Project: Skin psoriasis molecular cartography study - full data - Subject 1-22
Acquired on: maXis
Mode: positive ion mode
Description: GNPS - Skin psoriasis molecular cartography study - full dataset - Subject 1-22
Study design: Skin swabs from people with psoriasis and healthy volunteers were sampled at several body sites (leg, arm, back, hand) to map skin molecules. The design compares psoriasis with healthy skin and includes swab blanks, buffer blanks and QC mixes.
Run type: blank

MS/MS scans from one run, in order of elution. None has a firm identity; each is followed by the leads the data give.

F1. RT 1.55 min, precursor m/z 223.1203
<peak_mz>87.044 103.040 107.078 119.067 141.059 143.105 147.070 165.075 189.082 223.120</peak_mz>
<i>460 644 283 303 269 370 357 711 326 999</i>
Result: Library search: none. No formula scored well. Low-mass fragments fit 87.044 C4H7O2+.

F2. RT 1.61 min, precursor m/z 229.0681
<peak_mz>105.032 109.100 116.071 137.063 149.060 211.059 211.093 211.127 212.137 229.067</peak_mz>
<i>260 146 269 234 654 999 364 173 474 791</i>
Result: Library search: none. No formula scored well.

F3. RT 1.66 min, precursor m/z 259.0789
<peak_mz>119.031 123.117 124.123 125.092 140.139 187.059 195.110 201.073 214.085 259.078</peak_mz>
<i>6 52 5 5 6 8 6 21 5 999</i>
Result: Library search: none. Ranked ion formulas (unconfirmed): C15H15O2S+ 0.17.

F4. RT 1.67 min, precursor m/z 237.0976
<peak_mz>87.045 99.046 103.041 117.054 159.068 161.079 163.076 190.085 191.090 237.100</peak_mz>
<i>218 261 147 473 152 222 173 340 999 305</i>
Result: Tentative composition C10H13N4O3+.

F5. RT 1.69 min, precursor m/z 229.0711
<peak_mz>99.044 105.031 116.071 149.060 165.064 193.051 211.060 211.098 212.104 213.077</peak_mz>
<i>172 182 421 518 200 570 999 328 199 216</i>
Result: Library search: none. Ranked ion formulas (unconfirmed): C11H9N4O2+ 0.18. Precursor loses H2O to 211.060, 2 H2O to 193.051.

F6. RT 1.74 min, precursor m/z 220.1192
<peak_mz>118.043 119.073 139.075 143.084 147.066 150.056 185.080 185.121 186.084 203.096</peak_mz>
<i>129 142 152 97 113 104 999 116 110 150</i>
<ann>"" "C8H9N+•" "C8H11O2+ (loss of CH7NO3)" "" "" "C8H8NO2+ (loss of CH10O3)" "C9H13O4+ (loss of H2O + NH3)" "" "" ""</ann>
Result: Tentative composition C9H18NO5+. A better scan would help confirm this.

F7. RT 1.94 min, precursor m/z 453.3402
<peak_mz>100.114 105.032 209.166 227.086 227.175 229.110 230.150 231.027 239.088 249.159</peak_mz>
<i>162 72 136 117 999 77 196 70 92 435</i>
<ann>"" "C7H5O+" "C12H21N2O+" "C18H11+" "C12H23N2O2+" "" "C10H20N3O3+" "" "" "C14H21N2O2+"</ann>
Result: Tentative composition C24H45N4O4+. A better scan would help confirm this.

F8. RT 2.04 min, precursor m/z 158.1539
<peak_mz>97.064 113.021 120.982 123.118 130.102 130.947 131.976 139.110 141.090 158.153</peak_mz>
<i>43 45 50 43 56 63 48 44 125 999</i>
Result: Tentative composition C9H20NO+.
